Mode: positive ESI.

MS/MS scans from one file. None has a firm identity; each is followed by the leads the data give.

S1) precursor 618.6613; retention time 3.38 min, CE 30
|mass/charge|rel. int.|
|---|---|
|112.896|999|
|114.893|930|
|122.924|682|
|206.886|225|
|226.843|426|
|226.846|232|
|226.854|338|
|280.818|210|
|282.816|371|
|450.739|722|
Reads as inorganic or metal-containing ion. Confidence 0.65.

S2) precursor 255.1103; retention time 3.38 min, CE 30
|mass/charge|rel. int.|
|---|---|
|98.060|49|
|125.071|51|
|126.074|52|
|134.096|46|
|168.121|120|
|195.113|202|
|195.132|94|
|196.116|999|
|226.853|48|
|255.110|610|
Composition C10H20KN2O3+; not identified further. This ion alone may not settle the call.

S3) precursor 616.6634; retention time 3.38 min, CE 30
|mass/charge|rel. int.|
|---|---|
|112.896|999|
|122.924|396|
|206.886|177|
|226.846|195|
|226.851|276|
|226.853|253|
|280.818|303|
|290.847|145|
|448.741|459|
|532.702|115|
Reads as inorganic or metal-containing ion. Confidence 0.80.
